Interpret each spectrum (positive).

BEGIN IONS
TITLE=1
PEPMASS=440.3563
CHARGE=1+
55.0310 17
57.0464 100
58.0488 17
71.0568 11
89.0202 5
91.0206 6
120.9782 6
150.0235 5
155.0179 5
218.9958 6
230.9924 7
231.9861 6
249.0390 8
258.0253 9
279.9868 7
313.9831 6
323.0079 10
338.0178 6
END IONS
Tentative composition C22H50NO7+. This scan alone may not settle the call. Much of the strong signal is not assigned to this ion. Elutes at 2.4 min.

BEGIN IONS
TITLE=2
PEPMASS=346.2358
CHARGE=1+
55.0165 4 C3H3O+
55.0533 51 C4H7+
67.0532 29 C5H7+
69.0721 7
77.0377 27 C6H5+
79.0535 18 C6H7+
81.0686 8 C6H9+
91.0529 12 C7H7+
92.0537 5
93.0653 7
94.0705 10
103.0525 100 C8H7+
104.0522 5
120.0800 40 C8H10N+
130.0665 6
135.0489 4
143.0655 4
147.0833 5
END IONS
C21H32NO3+; most likely C21H31NO3 as [M+H]+. No structure assigned. Class: Carboxylic acids and derivatives. Elutes at 2.4 min.

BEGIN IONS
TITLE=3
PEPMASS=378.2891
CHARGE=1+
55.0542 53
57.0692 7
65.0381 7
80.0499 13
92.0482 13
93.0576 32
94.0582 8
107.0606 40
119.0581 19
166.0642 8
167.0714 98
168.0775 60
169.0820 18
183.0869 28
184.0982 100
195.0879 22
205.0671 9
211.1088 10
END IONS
Small ions: 80.0499 C5H6N+, 57.0692 C4H9+, 55.0542 C4H7+. No formula scored well. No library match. Elutes at 2.5 min.

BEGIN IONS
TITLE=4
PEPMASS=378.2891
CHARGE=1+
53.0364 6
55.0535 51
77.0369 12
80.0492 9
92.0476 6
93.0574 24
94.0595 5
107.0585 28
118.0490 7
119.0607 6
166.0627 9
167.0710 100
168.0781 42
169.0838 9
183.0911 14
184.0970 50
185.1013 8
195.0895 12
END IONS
Small ions: 118.0490 C4H8NO3+, 55.0535 C4H7+. No formula scored well. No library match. Elutes at 2.5 min.

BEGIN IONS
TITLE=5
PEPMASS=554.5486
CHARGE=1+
55.0535 22 C4H7+
56.0603 4
57.0692 100 C4H9+
58.0725 6
67.0520 5
69.0683 5 C5H9+
70.0648 35
71.0854 30 C5H11+
83.0849 7 C6H11+
85.0981 6
88.0749 41
95.0846 7 C7H11+
102.0928 7
106.0830 7
END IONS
Tentative composition C35H72NO3+. Elutes at 2.5 min.

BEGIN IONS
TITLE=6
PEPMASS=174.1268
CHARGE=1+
51.0234 54 C4H3+ (C8H13N lost)
55.0507 8
61.0048 7
63.0216 20 C5H3+ (C7H13N lost)
65.0378 69 C5H5+ (C7H11N lost)
77.0375 100 C6H5+ (C6H11N lost)
88.0290 14
89.0370 64 C7H5+ (C5H11N lost)
90.0435 13
91.0520 34
101.0358 16
103.0502 6
115.0543 27 C9H7+ (C3H9N lost)
116.0572 9
117.0585 10
127.0577 8
128.0501 9
129.0649 7
END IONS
[M+H]+ of C12H15N; best candidate, uncertain: 2,2,4-Trimethyl-1,2-dihydroquinoline, CC1=CC(C)(C)Nc2ccccc21. Elutes at 2.5 min.
Candidates for C12H15N [M+H]+, with the chance of each: 2,2,4-Trimethyl-1,2-dihydroquinoline, CC1=CC(C)(C)Nc2ccccc21 (0.55); something else (0.45)

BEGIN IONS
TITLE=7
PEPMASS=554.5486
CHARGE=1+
53.0370 5 C4H5+
55.0538 9 C4H7+
57.0350 7
57.0696 100 C4H9+
58.0738 5
67.0520 9
69.0687 10 C5H9+
70.0654 51
71.0846 31 C5H11+
73.0286 5 C3H5O2+
83.0836 8 C6H11+
85.0628 4
85.1000 14 C6H13+
87.0411 5
88.0749 59
95.0826 9
102.0889 12
106.0848 5
END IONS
Tentative composition C35H72NO3+. Elutes at 2.5 min.

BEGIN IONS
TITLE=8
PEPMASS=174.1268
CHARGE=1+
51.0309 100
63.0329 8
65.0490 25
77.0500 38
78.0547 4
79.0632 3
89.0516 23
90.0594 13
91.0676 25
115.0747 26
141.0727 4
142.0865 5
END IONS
Ion formula C12H16N+; adduct and structure open. This scan alone may not settle the call. Much of the strong signal is not assigned to this ion. Elutes at 2.5 min.

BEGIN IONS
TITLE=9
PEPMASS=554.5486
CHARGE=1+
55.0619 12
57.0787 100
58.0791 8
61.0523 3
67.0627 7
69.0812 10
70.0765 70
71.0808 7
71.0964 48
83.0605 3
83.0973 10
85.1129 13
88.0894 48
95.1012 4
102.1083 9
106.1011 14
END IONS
Tentative composition C35H72NO3+. This scan alone may not settle the call. Much of the strong signal is not assigned to this ion. Elutes at 2.5 min.

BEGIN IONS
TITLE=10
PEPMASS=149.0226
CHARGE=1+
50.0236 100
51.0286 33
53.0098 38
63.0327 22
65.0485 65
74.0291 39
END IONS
Tentative composition C8H5O3+. Much of the strong signal is not assigned to this ion. Elutes at 2.6 min.

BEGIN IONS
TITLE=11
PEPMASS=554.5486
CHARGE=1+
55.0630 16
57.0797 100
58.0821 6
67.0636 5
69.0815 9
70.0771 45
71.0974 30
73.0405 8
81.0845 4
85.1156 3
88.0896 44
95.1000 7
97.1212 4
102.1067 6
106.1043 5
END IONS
Tentative composition C35H72NO3+. This scan alone may not settle the call. Much of the strong signal is not assigned to this ion. Elutes at 2.6 min.

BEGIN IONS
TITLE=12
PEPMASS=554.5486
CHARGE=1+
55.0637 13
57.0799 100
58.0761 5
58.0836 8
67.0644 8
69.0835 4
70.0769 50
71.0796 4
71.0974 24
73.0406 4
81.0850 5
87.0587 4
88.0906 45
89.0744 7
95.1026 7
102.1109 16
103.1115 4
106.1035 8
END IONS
Tentative composition C35H72NO3+. This scan alone may not settle the call. Much of the strong signal is not assigned to this ion. Elutes at 2.6 min.

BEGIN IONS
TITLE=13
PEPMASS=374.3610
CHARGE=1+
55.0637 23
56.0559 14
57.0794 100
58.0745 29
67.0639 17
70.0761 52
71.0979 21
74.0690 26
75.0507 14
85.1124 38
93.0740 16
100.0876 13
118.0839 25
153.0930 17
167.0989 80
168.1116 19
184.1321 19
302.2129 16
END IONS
Tentative composition C22H48NO3+. Another ion of the same compound would help confirm this. Much of the strong signal is not assigned to this ion. Elutes at 2.6 min.

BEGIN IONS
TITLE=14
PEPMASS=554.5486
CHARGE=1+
55.0531 12 C4H7+
57.0693 100 C4H9+
58.0674 7
67.0529 7 C5H7+
69.0692 6 C5H9+
70.0647 18
71.0848 33 C5H11+
72.0883 3
81.0674 5
85.0995 8 C6H13+
88.0754 21
95.0829 7
102.0886 13
106.0837 6
311.2891 3
END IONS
Tentative composition C35H72NO3+. Elutes at 2.6 min.

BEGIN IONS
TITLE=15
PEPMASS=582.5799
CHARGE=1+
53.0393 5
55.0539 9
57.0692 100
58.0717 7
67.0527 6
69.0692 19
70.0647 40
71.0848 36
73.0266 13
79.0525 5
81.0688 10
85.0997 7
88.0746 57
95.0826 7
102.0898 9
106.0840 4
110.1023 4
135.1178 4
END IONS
Formula candidates: C37H76NO3+ (score 0.79, explains 82%). Top candidate: [M+H]+ of C37H75NO3. If C37H76NO3+: assigned ions: 135.1178 C10H15+, 102.0898 C5H12NO+, 88.0746 C4H10NO+, 85.0997 C6H13+, 81.0688 C6H9+, 79.0525 C6H7+, 73.0266 C3H5O2+, 71.0848 C5H11+, 70.0647 C4H8N+, 69.0692 C5H9+, 67.0527 C5H7+, 57.0692 C4H9+, 55.0539 C4H7+, 53.0393 C4H5+. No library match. Elutes at 2.6 min.

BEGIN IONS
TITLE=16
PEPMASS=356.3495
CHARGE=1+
55.0539 100 C4H7+
56.0556 7
57.0560 3
57.0697 9 C4H9+
67.0510 3
68.0473 6
69.0321 5 C4H5O+
69.0695 14 C5H9+
70.0641 28 C4H8N+
74.0557 4
77.0367 4 C6H5+
106.0606 5
139.0350 4
143.0726 4
170.0985 4
171.0867 4
309.1348 9
END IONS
Likely n-oleyldiethanolamine, CCCCCCCCC=CCCCCCCCCN(CCO)CCO or a close isomer (C22H45NO2, [M+H]+). Elutes at 2.6 min.
Candidates for C22H45NO2 [M+H]+, with the chance of each: n-oleyldiethanolamine, CCCCCCCCC=CCCCCCCCCN(CCO)CCO (0.72); something else (0.28)

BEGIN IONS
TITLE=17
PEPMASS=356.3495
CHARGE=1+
53.0393 4
55.0142 3
55.0537 100 C4H7+
56.0576 19
58.0654 9 C3H8N+
69.0684 5 C5H9+
70.0644 32 C4H8N+
79.0501 4
88.0741 5 C4H10NO+
91.0519 3
118.0631 9
127.0496 6
145.0852 3
160.0577 5
261.9582 7
END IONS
C22H46NO2+; most likely C22H45NO2 as [M+H]+. No structure assigned. Elutes at 2.6 min.
Candidates for C22H45NO2 [M+H]+, with the chance of each: n-oleyldiethanolamine, CCCCCCCCC=CCCCCCCCCN(CCO)CCO (0.18); something else (0.82)

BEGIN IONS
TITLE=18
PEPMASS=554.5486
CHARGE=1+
55.0422 5
55.0545 8 C4H7+
57.0693 100 C4H9+
58.0717 13
69.0679 11
70.0645 47
71.0468 4
71.0832 21
73.0264 11
83.0829 5
85.0993 5 C6H13+
88.0738 45
95.0839 9 C7H11+
97.0999 4
102.0882 11
106.0847 9
END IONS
Tentative composition C35H72NO3+. Elutes at 2.6 min.

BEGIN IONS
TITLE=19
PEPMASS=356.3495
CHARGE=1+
53.0396 3
55.0534 100 C4H7+
56.0563 8
57.0694 7 C4H9+
69.0672 14
70.0644 14 C4H8N+
79.0500 4
91.0577 3
93.0677 4
102.0905 11 C5H12NO+
103.0952 5
144.1339 4
154.0576 4
171.1039 4
223.2687 10
311.1042 5
END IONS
Ion formula C22H46NO2+; adduct and structure open. This scan alone may not settle the call. Elutes at 2.7 min.

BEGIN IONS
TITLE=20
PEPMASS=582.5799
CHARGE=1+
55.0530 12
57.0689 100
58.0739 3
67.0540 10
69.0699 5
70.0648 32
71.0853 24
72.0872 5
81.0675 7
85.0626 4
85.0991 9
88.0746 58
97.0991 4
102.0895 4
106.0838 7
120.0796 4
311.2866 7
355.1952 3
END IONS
Formula candidates: C37H76NO3+ (score 0.77, explains 62%). Top candidate: [M+H]+ of C37H75NO3. If C37H76NO3+: assigned ions: 88.0746 C4H10NO+, 71.0853 C5H11+, 70.0648 C4H8N+, 69.0699 C5H9+, 67.0540 C5H7+, 57.0689 C4H9+, 55.0530 C4H7+. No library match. Elutes at 2.7 min.

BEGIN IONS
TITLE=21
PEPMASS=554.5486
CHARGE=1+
55.0524 11 C4H7+
57.0693 100 C4H9+
58.0660 10
67.0529 4 C5H7+
69.0674 17
70.0655 48
71.0684 8
71.0841 47 C5H11+
72.0794 5
73.0263 5
81.0709 5 C6H9+
85.0999 19 C6H13+
88.0744 56
89.0821 5
95.0818 6
102.0889 15
109.0960 6
311.2870 4
END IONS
Tentative composition C35H72NO3+. Elutes at 2.7 min.

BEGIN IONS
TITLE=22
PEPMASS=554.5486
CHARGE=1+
55.0529 4 C4H7+
57.0689 100 C4H9+
58.0716 11
67.0543 8 C5H7+
69.0678 20
70.0646 50
71.0850 32 C5H11+
73.0270 8 C3H5O2+
82.0662 5
83.0835 7
85.0626 6
85.1001 12 C6H13+
88.0751 34
89.0755 5
95.0855 7 C7H11+
97.1013 4 C7H13+
102.0921 5
106.0830 6
END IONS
Tentative composition C35H72NO3+. Elutes at 2.7 min.

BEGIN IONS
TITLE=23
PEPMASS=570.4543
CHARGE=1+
57.0696 32 C4H9+
71.0845 17 C5H11+
73.0625 6
83.0590 16
85.0977 7
88.0713 6
89.0586 100 C4H9O2+
132.0791 6
146.0625 8
154.1172 4
174.1226 4
199.1304 4 C11H19O3+
208.1067 5
257.0547 9
266.9832 6
271.0882 4
455.8458 7
518.1541 4
END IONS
C29H64NO9+; most likely C29H60O9 as [M+NH4]+. No structure assigned. Class: Organooxygen compounds. This scan alone may not settle the call. Elutes at 2.7 min.

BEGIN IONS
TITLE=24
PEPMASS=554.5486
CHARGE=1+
55.0523 7
57.0693 100 C4H9+
58.0728 5
67.0525 4
68.0472 3
69.0676 5
70.0638 48
71.0856 32 C5H11+
73.0296 6 C3H5O2+
81.0693 8 C6H9+
85.1000 6 C6H13+
87.0418 4
88.0748 33
89.0800 3
102.0908 7
107.0899 4
271.2715 4
END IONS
Tentative composition C35H72NO3+. Elutes at 2.7 min.

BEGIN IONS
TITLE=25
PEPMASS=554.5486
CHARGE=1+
55.0542 8 C4H7+
57.0693 100 C4H9+
58.0732 5
67.0526 12 C5H7+
68.0500 4
69.0686 8 C5H9+
70.0643 33
71.0847 35 C5H11+
72.0849 5
81.0689 7 C6H9+
83.0825 5
85.0991 7
88.0741 51
95.0840 7 C7H11+
102.0882 7
106.0873 5
109.0959 4
311.2925 4
END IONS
Tentative composition C35H72NO3+. Elutes at 2.7 min.

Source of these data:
Organism or sample type: Antarctic bacteria
Instrument: Agilent QTOF
Medium: M2
Treatment: sodium nitroprusside (SNP)
Data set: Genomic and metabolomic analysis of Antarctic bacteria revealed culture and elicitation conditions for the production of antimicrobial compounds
